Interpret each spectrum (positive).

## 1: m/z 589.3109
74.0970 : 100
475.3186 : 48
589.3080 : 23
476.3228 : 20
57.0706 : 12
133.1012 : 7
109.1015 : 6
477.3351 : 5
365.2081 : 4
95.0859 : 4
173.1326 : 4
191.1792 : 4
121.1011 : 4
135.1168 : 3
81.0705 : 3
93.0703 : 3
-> By mass alone: 109.1015 C8H13+. Retention 10.4 min.

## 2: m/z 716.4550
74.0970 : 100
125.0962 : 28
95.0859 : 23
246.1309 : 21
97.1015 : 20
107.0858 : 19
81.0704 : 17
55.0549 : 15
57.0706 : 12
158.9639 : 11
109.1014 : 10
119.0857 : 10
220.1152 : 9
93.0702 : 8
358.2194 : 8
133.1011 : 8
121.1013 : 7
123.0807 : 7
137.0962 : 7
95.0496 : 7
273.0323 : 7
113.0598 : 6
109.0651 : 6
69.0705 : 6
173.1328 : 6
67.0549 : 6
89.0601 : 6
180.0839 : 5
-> By mass alone: 173.1328 C13H17+, 137.0962 C9H13O+, 125.0962 C8H13O+, 123.0807 C8H11O+, 119.0857 C9H11+, 113.0598 C6H9O2+, 109.1014 C8H13+, 109.0651 C7H9O+, 107.0858 C8H11+, 97.1015 C7H13+, 95.0859 C7H11+, 95.0496 C6H7O+, 93.0702 C7H9+, 89.0601 C4H9O2+, 81.0704 C6H9+. Retention 10.4 min.

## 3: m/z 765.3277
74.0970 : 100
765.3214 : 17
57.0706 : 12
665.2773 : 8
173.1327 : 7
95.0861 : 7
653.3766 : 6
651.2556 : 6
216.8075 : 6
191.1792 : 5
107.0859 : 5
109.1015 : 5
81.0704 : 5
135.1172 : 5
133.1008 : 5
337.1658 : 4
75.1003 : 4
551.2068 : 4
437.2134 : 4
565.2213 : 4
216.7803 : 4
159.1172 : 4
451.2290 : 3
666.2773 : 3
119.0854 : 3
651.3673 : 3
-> By mass alone: 173.1327 C13H17+, 95.0861 C7H11+, 74.0970 C4H12N+. Retention 10.4 min.

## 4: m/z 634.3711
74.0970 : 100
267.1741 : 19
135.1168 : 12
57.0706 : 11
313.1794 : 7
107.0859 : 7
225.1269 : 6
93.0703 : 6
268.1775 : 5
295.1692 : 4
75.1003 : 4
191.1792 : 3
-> By mass alone: 107.0859 C8H11+, 93.0703 C7H9+. Retention 10.4 min.

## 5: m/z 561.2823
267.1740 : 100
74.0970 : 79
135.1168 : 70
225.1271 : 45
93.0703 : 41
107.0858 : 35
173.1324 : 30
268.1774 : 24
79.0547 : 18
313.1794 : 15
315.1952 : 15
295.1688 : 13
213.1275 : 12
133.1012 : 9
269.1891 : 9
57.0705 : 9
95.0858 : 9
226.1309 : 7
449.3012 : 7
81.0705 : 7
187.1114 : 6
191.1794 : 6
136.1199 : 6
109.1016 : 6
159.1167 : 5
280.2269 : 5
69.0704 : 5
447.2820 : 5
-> By mass alone: 173.1324 C13H17+, 159.1167 C12H15+, 109.1016 C8H13+, 107.0858 C8H11+, 95.0858 C7H11+, 93.0703 C7H9+, 79.0547 C6H7+, 74.0970 C4H12N+, 69.0704 C5H9+. Retention 10.4 min.

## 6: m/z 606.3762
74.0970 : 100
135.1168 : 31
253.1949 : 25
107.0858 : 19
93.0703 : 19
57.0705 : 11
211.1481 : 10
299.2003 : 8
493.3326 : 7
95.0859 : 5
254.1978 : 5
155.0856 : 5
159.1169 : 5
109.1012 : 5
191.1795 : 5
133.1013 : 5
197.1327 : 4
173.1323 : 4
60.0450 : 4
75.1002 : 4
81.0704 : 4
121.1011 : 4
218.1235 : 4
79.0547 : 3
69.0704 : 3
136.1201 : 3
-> Tentative composition C35H53NNaO6+. Another ion of the same compound would help confirm this. Retention 10.4 min.
Fragment ions: 57.0705: C4H9+; 60.0450: C2H6NO+; 74.0970: C4H12N+; 81.0704: C6H9+; 93.0703: C7H9+; 95.0859: C7H11+; 107.0858: C8H11+; 109.1012: C8H13+; 155.0856: C12H11+; 159.1169: C12H15+; 173.1323: C13H17+; 191.1795: C14H23+; 197.1327: C15H17+; 211.1481: C16H19+; 253.1949: C19H25+; 299.2003: C20H27O2+; 493.3326: C32H45O4+ (loss of C3H8NNaO2)

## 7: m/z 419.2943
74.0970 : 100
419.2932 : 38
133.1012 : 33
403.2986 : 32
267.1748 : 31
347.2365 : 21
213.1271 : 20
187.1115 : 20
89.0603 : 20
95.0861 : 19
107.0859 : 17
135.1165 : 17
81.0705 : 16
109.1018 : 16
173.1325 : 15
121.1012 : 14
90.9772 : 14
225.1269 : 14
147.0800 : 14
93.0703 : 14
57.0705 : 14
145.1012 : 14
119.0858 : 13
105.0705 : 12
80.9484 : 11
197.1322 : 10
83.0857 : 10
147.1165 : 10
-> By mass alone: 173.1325 C13H17+, 145.1012 C11H13+, 119.0858 C9H11+, 107.0859 C8H11+, 105.0705 C8H9+, 95.0861 C7H11+, 93.0703 C7H9+, 89.0603 C4H9O2+, 83.0857 C6H11+, 74.0970 C4H12N+. Commonly read as 89.0603 (polyethylene glycol unit), though other structures fit. Retention 10.4 min.

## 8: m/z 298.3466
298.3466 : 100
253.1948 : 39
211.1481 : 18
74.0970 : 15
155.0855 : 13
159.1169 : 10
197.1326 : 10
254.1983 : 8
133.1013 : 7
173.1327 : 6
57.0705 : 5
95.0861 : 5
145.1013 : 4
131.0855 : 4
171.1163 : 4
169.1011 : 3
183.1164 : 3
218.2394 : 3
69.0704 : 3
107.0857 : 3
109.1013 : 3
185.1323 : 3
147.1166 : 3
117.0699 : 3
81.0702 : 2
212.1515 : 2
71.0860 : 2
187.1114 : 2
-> Ion formula C20H44N+; adduct and structure open. Retention 10.4 min.

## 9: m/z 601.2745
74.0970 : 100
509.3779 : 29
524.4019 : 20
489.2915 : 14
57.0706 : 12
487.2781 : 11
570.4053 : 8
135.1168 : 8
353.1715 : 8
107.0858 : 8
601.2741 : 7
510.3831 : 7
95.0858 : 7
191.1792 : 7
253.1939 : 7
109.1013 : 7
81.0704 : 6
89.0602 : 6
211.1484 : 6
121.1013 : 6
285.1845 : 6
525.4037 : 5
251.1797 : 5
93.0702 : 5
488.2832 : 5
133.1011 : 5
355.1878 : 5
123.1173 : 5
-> By mass alone: 109.1013 C8H13+, 107.0858 C8H11+, 95.0858 C7H11+, 93.0702 C7H9+, 89.0602 C4H9O2+, 81.0704 C6H9+. Retention 10.4 min.

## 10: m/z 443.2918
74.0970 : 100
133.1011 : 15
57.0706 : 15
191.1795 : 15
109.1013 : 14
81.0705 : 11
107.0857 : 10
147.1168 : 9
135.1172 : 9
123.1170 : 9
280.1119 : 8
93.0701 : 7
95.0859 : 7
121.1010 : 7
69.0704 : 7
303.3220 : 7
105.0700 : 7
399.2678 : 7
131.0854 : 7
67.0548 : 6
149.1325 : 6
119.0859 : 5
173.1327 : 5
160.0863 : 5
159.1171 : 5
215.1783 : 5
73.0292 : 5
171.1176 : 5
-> By mass alone: 173.1327 C13H17+, 159.1171 C12H15+, 149.1325 C11H17+, 147.1168 C11H15+, 131.0854 C10H11+, 123.1170 C9H15+, 119.0859 C9H11+, 109.1013 C8H13+, 107.0857 C8H11+, 105.0700 C8H9+, 95.0859 C7H11+, 93.0701 C7H9+, 69.0704 C5H9+. Retention 10.4 min.

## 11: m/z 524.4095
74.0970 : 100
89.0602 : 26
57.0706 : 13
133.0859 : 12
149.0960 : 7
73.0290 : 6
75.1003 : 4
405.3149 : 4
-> Tentative composition C34H54NO3+. Retention 10.4 min.
Fragment ions: 57.0706: C4H9+; 73.0290: C3H5O2+; 149.0960: C10H13O+

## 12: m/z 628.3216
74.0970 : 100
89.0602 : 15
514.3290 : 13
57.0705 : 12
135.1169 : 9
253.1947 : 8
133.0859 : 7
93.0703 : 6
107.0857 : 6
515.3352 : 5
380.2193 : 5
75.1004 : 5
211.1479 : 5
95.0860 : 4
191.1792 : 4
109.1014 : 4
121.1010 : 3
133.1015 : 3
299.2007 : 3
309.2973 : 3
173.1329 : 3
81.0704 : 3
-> By mass alone: 107.0857 C8H11+, 93.0703 C7H9+, 89.0602 C4H9O2+, 74.0970 C4H12N+. Retention 10.4 min.

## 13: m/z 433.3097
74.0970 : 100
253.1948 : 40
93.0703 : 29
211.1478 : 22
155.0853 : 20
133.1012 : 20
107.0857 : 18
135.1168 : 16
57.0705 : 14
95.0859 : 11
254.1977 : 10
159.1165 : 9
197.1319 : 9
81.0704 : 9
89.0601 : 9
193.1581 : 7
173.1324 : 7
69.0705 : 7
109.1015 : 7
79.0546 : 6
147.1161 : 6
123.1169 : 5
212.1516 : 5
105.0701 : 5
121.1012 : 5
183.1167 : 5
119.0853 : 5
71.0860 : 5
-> Ion formula C30H41O2+; adduct and structure open. Class: Prenol lipids. Retention 10.4 min.
Fragment ions: 57.0705: C4H9+; 69.0705: C5H9+; 71.0860: C5H11+; 79.0546: C6H7+; 81.0704: C6H9+; 93.0703: C7H9+; 95.0859: C7H11+; 105.0701: C8H9+; 107.0857: C8H11+; 109.1015: C8H13+; 119.0853: C9H11+; 123.1169: C9H15+; 147.1161: C11H15+; 155.0853: C12H11+; 159.1165: C12H15+; 173.1324: C13H17+; 183.1167: C14H15+; 193.1581: C13H21O+; 197.1319: C15H17+; 211.1478: C16H19+; 253.1948: C19H25+ (loss of C11H16O2)

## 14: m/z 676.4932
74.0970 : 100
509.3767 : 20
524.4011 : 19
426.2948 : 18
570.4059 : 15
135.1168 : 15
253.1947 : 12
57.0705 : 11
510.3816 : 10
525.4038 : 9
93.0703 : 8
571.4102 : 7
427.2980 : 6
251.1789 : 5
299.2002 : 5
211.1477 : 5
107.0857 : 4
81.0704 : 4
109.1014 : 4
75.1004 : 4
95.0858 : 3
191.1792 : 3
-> By mass alone: 93.0703 C7H9+, 74.0970 C4H12N+. Retention 10.4 min.

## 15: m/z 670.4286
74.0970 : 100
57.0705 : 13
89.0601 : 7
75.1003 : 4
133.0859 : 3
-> Formula candidates: C32H65NO11P+ (score 0.63, explains 76%). The first would be C32H64NO11P as [M+H]+. Assuming C32H65NO11P+: fragments: 89.0601 C4H9O2+, 74.0970 C4H12N+, 57.0705 C4H9+. Retention 10.4 min.

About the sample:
Source given for the study: environmental samples
MS platform: Q Exactive HF
Preparation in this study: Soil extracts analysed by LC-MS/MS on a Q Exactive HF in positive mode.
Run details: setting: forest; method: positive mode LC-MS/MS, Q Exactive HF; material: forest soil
Dataset: Tuebingen Forest Soil Meta-Metabolome
Repository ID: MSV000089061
